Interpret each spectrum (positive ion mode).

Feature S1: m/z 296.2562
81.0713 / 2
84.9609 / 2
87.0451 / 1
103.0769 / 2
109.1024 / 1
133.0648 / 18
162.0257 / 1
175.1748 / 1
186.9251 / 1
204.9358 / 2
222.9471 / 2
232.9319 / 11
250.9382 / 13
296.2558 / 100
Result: Best ion formula, uncertain: C16H35NNaO2+. Another ion of the same compound would help confirm this. Eluted at 4.4 min.

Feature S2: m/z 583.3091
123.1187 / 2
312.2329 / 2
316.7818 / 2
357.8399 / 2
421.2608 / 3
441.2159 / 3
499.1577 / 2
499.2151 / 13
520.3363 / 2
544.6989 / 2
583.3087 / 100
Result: Composition C28H48NaO11+; not identified further. Another ion of the same compound would help confirm this. Eluted at 4.4 min.

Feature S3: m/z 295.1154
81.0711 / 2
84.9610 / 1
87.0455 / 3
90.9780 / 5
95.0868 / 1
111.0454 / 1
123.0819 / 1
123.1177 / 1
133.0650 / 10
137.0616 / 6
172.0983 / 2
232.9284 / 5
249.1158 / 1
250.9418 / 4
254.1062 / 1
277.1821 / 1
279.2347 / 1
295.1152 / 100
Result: Best ion formula, uncertain: C13H20NaO6+. Another ion of the same compound would help confirm this. Eluted at 4.4 min.

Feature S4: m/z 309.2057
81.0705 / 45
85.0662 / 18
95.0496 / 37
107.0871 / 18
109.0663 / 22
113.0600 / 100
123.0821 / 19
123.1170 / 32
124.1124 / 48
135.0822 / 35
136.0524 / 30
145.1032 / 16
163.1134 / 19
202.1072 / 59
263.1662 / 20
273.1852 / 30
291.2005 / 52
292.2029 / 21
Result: Composition C18H29O4+; not identified further. Eluted at 4.5 min.

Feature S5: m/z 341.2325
79.0556 / 15
81.0704 / 43 = C6H9+
83.0869 / 17
93.0713 / 16
97.1017 / 59 = C7H13+
107.0859 / 20 = C8H11+
109.1016 / 16 = C8H13+
111.0443 / 27 = C6H7O2+
119.0857 / 17 = C9H11+
123.0807 / 55 = C8H11O+
125.0963 / 65 = C8H13O+
137.0959 / 34 = C9H13O+
181.1250 / 14
189.1121 / 62 = C9H17O4+ (loss of C10H16O)
191.1091 / 16
273.1841 / 38
291.1949 / 100
292.1983 / 31
Result: Composition C19H33O5+; not identified further. Confidence 0.99. Eluted at 4.5 min.

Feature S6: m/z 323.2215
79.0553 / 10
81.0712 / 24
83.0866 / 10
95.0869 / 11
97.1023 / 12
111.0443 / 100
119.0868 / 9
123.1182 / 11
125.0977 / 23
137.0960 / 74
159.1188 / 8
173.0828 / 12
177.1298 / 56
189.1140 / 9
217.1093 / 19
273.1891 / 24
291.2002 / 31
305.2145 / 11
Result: Composition C19H31O4+; not identified further. Another ion of the same compound would help confirm this. Eluted at 4.5 min.

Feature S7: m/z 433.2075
83.0505 / 5
105.0710 / 3
111.0456 / 13
127.0772 / 5
129.0565 / 5
155.0703 / 100 = C8H11O3+
156.0739 / 9
173.0809 / 21 = C8H13O4+
217.1070 / 12 = C10H17O5+
389.1803 / 8 = C18H29O9+ (loss of C2H4O)
433.2072 / 33 = C20H33O10+ precursor
Result: [M+H]+ of C20H32O10; a weak lead is 1,4,7,14,17,20-hexaoxacyclohexacosane-8,13,21,26-tetrone, O=C1CCCCC(=O)OCCOCCOC(=O)CCCCC(=O)OCCOCCO1 or something close to it. Class: Carboxylic acids and derivatives. This scan alone may not settle the call. Confidence 0.50. Eluted at 4.5 min.
Candidates for C20H32O10 [M+H]+, with the chance of each: 1,4,7,14,17,20-hexaoxacyclohexacosane-8,13,21,26-tetrone, O=C1CCCCC(=O)OCCOCCOC(=O)CCCCC(=O)OCCOCCO1, p=30% | other, p=70%

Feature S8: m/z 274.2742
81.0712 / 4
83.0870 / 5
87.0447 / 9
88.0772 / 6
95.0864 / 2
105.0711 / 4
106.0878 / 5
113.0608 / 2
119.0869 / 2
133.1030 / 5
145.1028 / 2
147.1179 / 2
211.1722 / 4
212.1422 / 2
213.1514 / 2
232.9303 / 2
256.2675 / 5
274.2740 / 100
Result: Composition C16H36NO2+; not identified further. Eluted at 4.5 min.

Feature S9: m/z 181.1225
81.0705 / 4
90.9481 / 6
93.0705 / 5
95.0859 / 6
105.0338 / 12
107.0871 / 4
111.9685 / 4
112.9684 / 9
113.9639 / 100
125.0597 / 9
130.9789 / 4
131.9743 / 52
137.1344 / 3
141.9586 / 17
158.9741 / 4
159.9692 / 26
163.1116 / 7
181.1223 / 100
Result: Composition C11H17O2+; not identified further. This scan alone may not settle the call. Some main peaks are unassigned, so the spectrum may be mixed. Eluted at 4.5 min.

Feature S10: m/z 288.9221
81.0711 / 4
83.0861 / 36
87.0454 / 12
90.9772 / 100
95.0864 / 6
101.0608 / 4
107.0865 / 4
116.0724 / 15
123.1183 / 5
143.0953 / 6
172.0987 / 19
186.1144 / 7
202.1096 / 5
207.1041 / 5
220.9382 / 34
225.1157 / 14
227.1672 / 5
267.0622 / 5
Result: Fragments with one fitting formula: 83.0861 C6H11+. No formula scored well. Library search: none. Eluted at 4.6 min.

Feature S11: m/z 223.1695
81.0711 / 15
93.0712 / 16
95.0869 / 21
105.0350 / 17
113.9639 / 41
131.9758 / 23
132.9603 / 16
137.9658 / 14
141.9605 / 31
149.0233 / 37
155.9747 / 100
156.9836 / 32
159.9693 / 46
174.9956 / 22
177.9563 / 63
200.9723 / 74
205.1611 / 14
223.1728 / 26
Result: Best ion formula, uncertain: C14H23O2+. Some main peaks are unassigned, so the spectrum may be mixed. Eluted at 4.6 min.

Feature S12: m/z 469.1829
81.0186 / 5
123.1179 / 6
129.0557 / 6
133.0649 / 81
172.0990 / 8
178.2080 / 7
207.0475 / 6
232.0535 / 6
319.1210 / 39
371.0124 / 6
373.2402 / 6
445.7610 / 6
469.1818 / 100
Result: Fragments with one fitting formula: 129.0557 C6H9O3+. No formula scored well. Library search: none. Eluted at 4.6 min.

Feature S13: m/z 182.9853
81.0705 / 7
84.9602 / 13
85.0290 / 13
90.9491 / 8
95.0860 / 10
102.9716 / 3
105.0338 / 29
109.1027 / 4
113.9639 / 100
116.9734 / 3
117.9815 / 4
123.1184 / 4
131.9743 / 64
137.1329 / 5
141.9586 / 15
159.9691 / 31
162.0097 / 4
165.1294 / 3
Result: Likely inorganic or metal-containing ion. Confidence 0.80. Eluted at 4.6 min.

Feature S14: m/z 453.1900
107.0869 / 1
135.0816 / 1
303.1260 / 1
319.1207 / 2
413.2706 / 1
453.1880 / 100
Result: Composition C24H30NaO7+; not identified further. This scan alone may not settle the call. Eluted at 4.6 min.

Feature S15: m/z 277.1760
86.0615 / 4
87.0446 / 57 = C4H7O2+ (loss of C8H18N2O3)
88.0489 / 3
105.0711 / 2
133.0649 / 21 = C9H9O+ (loss of C3H16N2O4)
134.0680 / 5
149.0233 / 5 = C8H5O3+ (loss of C4H20N2O2)
158.0833 / 6
172.0967 / 100 = C8H14NO3+ (loss of C4H11NO2)
173.1025 / 9
231.1412 / 4
232.1215 / 2
233.1345 / 2
Result: Best ion formula, uncertain: C12H25N2O5+. Confidence 0.90. Eluted at 4.6 min.

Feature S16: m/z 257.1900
81.0712 / 19
93.0712 / 26
95.0860 / 30 = C7H11+ (loss of C11H14O)
105.0711 / 14 = C8H9+ (loss of C10H16O)
107.0871 / 30
109.1028 / 22
119.0871 / 20
121.1013 / 100 = C9H13+ (loss of C9H12O)
133.0662 / 20 = C9H9O+ (loss of C9H16)
135.0804 / 46 = C9H11O+ (loss of C9H14)
135.1179 / 9 = C10H15+ (loss of C8H10O)
145.1030 / 15
155.0723 / 9
157.1032 / 18
173.1349 / 25
199.1484 / 27 = C15H19+ (loss of C3H6O)
223.1724 / 21
257.1902 / 60 = C18H25O+ precursor
Result: Best ion formula, uncertain: C18H25O+. This scan alone may not settle the call. Confidence 0.78. Eluted at 4.6 min.
Candidates, with the chance of each: CC12CCC3C(C=C4C=CCCC43C)C1CCC2=O as [M+H]+, p=15% | Nandrolone, CC12CCC3C4CCC(=O)C=C4CCC3C1CCC2O as [M+H-H2O]+, p=6% | other, p=79%

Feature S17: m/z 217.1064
83.0505 / 4
86.0606 / 18 = C4H8NO+ (loss of C5H6N3Na)
87.0446 / 55
101.0601 / 11
111.0457 / 11
112.0767 / 2
129.0547 / 6
130.0871 / 3
155.0703 / 25
156.0757 / 4
158.0811 / 100 = C8H11N2Na+•
159.0854 / 6
172.0991 / 13
172.9542 / 5
173.0811 / 13 = C7H10N4Na+ (loss of C2H4O)
217.1057 / 28 = C9H14N4NaO+ precursor
Result: [M+Na]+ of C9H14N4O; best candidate, uncertain: Azimexon, CC(C)(N1CC1C#N)N1CC1C(N)=O. This spectrum alone may not be enough to confirm it. Confidence 0.54. Eluted at 4.7 min.
Candidates for C9H14N4O [M+Na]+, with the chance of each: Azimexon, CC(C)(N1CC1C#N)N1CC1C(N)=O, p=54% | other, p=46%

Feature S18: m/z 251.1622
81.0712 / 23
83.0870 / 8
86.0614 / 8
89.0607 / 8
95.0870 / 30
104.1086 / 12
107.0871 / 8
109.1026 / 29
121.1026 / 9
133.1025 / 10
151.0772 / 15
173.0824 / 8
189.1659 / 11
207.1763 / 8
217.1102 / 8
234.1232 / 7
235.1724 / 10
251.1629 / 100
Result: Composition C13H24NaO3+; not identified further. Another ion of the same compound would help confirm this. Eluted at 4.7 min.

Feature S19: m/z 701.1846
119.0499 / 4
147.0440 / 100 = C9H7O2+
148.0486 / 5
181.0520 / 18
316.7864 / 3
331.0822 / 25 = C17H15O7+
371.1125 / 29 = C20H19O7+
372.1194 / 6
391.3575 / 3
573.4947 / 5
Result: Best ion formula, uncertain: C37H33O14+. This scan alone may not settle the call. Confidence 0.61. Eluted at 4.7 min.

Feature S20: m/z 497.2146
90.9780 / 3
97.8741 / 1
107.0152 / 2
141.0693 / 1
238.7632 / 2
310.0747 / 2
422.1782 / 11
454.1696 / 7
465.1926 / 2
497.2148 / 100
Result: Composition C26H34NaO8+; not identified further. This scan alone may not settle the call. Eluted at 4.7 min.

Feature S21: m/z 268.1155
81.0711 / 15
87.0446 / 45 = C4H7O2+ (loss of C7H12NNaO3)
95.0866 / 8 = C7H11+ (loss of C4H8NNaO5)
101.0602 / 62 = C5H9O2+ (loss of C6H10NNaO3)
107.0868 / 15 = C8H11+ (loss of C3H8NNaO5)
121.1021 / 11 = C9H13+ (loss of C2H6NNaO5)
135.1183 / 7
151.1133 / 6
163.0773 / 5
172.0966 / 71 = C8H14NO3+ (loss of C3H5NaO2)
173.1018 / 6
186.1124 / 100 = C9H16NO3+ (loss of C2H3NaO2)
187.1183 / 13
208.0963 / 6
223.1721 / 7
249.1880 / 6
251.2027 / 7
268.1161 / 31 = C11H19NNaO5+ precursor
Result: Best ion formula, uncertain: C11H19NNaO5+. Another ion of the same compound would help confirm this. Confidence 0.77. Eluted at 4.7 min.

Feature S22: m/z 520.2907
81.0345 / 6 = C5H5O+
83.0505 / 17
85.0297 / 4
93.0709 / 5 = C7H9+
99.0453 / 6 = C5H7O2+
105.0711 / 4
111.0455 / 26
119.0857 / 46 = C9H11+
121.1024 / 4
129.0562 / 41
133.0651 / 49 = C9H9O+
133.1013 / 35 = C10H13+
135.0805 / 45 = C9H11O+
149.0617 / 41
149.0974 / 7 = C10H13O+
165.0919 / 4 = C10H13O2+
443.2067 / 100 = C25H31O7+ (loss of C3H11NO)
444.2085 / 28
Result: Likely formula C28H38O8 ([M+NH4]+, ion C28H42NO8+). Confidence 0.78. Eluted at 4.7 min.

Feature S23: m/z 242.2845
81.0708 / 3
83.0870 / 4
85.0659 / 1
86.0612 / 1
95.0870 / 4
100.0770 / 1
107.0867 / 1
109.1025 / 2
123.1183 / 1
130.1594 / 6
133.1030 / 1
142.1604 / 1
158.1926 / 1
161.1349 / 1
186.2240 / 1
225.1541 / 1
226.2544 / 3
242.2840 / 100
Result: Best ion formula, uncertain: C16H36N+. Eluted at 4.7 min.

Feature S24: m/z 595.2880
79.0555 / 9
81.0712 / 21
91.0556 / 3
93.0713 / 14
95.0860 / 22 = C7H11+
105.0712 / 3
107.0871 / 11
109.1028 / 11
119.0868 / 3
121.1013 / 14 = C9H13+
123.1183 / 3
133.1025 / 3
135.1180 / 3
335.2578 / 100 = C21H35O3+
336.2614 / 30
400.2926 / 11
432.3193 / 11
564.3444 / 4
Result: Tentatively the lipid LPI 18:3 (C27H47O12P, [M+H]+). Another ion of the same compound would help confirm this. Confidence 0.56. Eluted at 4.8 min.

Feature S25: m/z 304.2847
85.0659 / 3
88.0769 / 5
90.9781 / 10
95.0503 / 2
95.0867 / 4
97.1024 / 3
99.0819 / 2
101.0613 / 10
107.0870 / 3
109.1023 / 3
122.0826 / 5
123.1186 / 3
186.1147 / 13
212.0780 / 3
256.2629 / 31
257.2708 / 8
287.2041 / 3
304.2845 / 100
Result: Best ion formula, uncertain: C17H38NO3+. This scan alone may not settle the call. Eluted at 4.8 min.

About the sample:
Organism: Zea mays
Acquired on: Q-Exactive
Study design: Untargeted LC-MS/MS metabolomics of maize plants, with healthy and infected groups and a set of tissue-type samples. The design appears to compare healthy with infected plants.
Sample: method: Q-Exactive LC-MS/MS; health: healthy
Data set: 3D-Maize I
